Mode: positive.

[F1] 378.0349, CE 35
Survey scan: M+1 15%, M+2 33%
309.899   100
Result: Likely inorganic or metal-containing ion. A better scan would help confirm this. Observed at 11.6 min.

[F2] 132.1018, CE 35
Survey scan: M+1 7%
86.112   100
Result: Tentative composition C6H14NO2+. A better scan would help confirm this. Some main peaks are unassigned, so the spectrum may be mixed. Observed at 11.7 min.

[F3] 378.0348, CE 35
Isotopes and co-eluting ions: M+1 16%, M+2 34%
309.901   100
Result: Likely inorganic or metal-containing ion. A better scan would help confirm this. Observed at 11.7 min.

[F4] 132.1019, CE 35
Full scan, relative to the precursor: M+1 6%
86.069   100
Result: Tentative composition C6H14NO2+. Some main peaks are unassigned, so the spectrum may be mixed. Observed at 11.7 min.

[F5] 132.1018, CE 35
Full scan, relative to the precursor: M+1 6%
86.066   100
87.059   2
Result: Ion formula C6H14NO2+; adduct and structure open. A better scan would help confirm this. Some main peaks are unassigned, so the spectrum may be mixed. Observed at 11.7 min.

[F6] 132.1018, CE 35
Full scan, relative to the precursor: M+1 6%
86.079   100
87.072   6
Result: Tentative composition C6H14NO2+. Some main peaks are unassigned, so the spectrum may be mixed. Observed at 11.7 min.

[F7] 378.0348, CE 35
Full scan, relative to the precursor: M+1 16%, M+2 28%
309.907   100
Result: Likely inorganic or metal-containing ion. A better scan would help confirm this. Observed at 11.7 min.

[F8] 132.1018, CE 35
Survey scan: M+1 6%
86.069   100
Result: Tentative composition C6H14NO2+. Some main peaks are unassigned, so the spectrum may be mixed. Observed at 11.7 min.

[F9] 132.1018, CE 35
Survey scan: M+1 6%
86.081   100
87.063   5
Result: Ion formula C6H14NO2+; adduct and structure open. A better scan would help confirm this. Some main peaks are unassigned, so the spectrum may be mixed. Observed at 11.8 min.

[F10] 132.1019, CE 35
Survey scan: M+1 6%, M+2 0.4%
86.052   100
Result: Tentative composition C6H14NO2+. A better scan would help confirm this. Some main peaks are unassigned, so the spectrum may be mixed. Observed at 11.8 min.

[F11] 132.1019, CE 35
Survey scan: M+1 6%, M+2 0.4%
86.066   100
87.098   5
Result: Ion formula C6H14NO2+; adduct and structure open. A better scan would help confirm this. Some main peaks are unassigned, so the spectrum may be mixed. Observed at 11.8 min.

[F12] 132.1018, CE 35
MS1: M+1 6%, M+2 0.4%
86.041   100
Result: Ion formula C6H14NO2+; adduct and structure open. Some main peaks are unassigned, so the spectrum may be mixed. Observed at 11.8 min.

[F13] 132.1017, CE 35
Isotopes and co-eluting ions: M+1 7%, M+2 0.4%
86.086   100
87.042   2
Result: Ion formula C6H14NO2+; adduct and structure open. A better scan would help confirm this. Some main peaks are unassigned, so the spectrum may be mixed. Observed at 11.8 min.

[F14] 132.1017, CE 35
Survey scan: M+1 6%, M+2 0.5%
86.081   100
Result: Ion formula C6H14NO2+; adduct and structure open. Some main peaks are unassigned, so the spectrum may be mixed. Observed at 11.9 min.

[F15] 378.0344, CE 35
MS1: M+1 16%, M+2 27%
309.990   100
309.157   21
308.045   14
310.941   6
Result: Likely inorganic or metal-containing ion. Observed at 11.9 min.

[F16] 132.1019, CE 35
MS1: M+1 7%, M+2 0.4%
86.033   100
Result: Ion formula C6H14NO2+; adduct and structure open. A better scan would help confirm this. Some main peaks are unassigned, so the spectrum may be mixed. Observed at 12.1 min.

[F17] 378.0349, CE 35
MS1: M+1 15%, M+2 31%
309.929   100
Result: Likely inorganic or metal-containing ion. A better scan would help confirm this. Observed at 12.1 min.

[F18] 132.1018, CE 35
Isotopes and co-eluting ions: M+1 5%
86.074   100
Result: Ion formula C6H14NO2+; adduct and structure open. A better scan would help confirm this. Observed at 12.1 min.

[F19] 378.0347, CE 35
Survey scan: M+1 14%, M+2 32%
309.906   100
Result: Likely inorganic or metal-containing ion. A better scan would help confirm this. Observed at 12.1 min.

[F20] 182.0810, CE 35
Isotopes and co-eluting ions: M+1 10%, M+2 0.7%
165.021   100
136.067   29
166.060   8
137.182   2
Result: Tentative composition C9H12NO3+. A better scan would help confirm this. Some main peaks are unassigned, so the spectrum may be mixed. Observed at 12.1 min.

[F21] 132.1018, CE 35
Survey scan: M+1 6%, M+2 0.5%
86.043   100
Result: Ion formula C6H14NO2+; adduct and structure open. Some main peaks are unassigned, so the spectrum may be mixed. Observed at 12.1 min.

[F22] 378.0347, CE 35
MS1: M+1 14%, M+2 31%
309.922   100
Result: Likely inorganic or metal-containing ion. A better scan would help confirm this. Observed at 12.1 min.

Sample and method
Listed for the study as a whole: Jatropha curcas, blank sample
MS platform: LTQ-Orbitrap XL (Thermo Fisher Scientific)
This injection: tissue: fruit; isolate: KDRI2022_SE15_JC0001; dev stage: stage 1 (female flower-buds); organism: Jatropha curcas
Study: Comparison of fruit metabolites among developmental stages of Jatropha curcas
